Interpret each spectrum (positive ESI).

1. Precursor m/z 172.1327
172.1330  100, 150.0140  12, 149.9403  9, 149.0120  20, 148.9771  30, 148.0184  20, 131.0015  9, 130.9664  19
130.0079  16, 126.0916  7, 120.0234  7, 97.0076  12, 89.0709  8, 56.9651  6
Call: Likely formula C9H17NO2 ([M+H]+, ion C9H18NO2+). Some main peaks are unassigned, so the spectrum may be mixed. It comes off at 3.4 min.

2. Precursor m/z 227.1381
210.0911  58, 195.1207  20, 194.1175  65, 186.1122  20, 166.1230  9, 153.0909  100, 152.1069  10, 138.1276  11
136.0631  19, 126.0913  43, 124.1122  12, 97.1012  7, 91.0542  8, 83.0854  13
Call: Ion formula probably C11H19N2O3+. Estimated probability 0.87. It comes off at 3.5 min.
Candidates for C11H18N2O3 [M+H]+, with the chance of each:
  Amobarbital, CCC1(CCC(C)C)C(=O)N=C(O)NC1=O: 34%
  pentobarbital, CCCC(C)C1(CC)C(=O)NC(=O)NC1=O: 6%
  something else: 60%
Fragment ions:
  186.1122 C9H16NO3+ loss of C2H3N
  166.1230 C10H16NO+ loss of CH3NO2
  153.0909 C9H13O2+ loss of C2H6N2O
  152.1069 C9H14NO+ loss of C2H5NO2
  138.1276 C9H16N+ loss of C2H3NO3
  136.0631 C7H8N2O+•
  126.0913 C7H12NO+
  124.1122 C8H14N+
  97.1012 C7H13+
  91.0542 C7H7+
  83.0854 C6H11+

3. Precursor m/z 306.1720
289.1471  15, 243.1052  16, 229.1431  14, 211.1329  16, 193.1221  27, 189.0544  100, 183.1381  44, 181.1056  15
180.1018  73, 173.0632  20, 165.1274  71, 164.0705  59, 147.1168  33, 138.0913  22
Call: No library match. No formula scored well. Neutral losses: NH3 to 289.1471. Small ions: 147.1168 C11H15+. It comes off at 3.6 min.

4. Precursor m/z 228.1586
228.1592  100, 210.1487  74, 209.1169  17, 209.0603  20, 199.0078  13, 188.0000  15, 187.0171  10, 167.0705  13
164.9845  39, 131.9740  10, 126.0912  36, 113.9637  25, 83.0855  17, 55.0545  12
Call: Likely formula C12H21NO3 ([M+H]+, ion C12H22NO3+). It comes off at 3.6 min.

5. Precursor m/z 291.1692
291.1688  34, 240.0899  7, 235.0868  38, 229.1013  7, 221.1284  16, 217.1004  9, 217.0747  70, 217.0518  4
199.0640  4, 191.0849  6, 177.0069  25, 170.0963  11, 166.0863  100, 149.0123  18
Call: Likely formula C16H22N2O3 ([M+H]+, ion C16H23N2O3+). It comes off at 3.6 min.

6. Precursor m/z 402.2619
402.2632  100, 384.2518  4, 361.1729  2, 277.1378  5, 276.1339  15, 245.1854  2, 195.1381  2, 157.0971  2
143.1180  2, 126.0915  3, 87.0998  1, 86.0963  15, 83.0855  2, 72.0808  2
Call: Ion formula probably C24H36NO4+. Estimated probability 0.75. It comes off at 3.6 min.
Fragment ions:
  402.2632 C24H36NO4+ precursor
  384.2518 C24H34NO3+ loss of H2O
  195.1381 C12H19O2+
  126.0915 C7H12NO+
  86.0963 C5H12N+
  83.0855 C6H11+
  72.0808 C4H10N+

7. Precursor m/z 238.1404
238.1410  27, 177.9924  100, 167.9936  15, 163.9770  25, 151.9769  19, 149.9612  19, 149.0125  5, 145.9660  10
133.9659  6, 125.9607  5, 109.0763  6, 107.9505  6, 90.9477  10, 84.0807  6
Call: The ion is C11H21NNaO3+. This ion alone may not settle the call. Some main peaks are unassigned, so the spectrum may be mixed. It comes off at 3.5 min.

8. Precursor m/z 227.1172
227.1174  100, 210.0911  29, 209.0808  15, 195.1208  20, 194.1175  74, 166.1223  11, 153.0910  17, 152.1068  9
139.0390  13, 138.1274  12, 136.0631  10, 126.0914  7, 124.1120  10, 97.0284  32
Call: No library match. No formula scored well. Neutral losses: NH3 to 210.0911. Small ions: 152.1068 C9H14NO+, 126.0914 C7H12NO+, 124.1120 C8H14N+. It comes off at 3.5 min.

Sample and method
Source: Felis chaus
Acquired on: Q Exactive
Method: LC-MS/MS, Q Exactive, DDA
Material: feces
Extract: 50% methanol
Study: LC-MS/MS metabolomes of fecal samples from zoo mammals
Keywords: Feces
Accession: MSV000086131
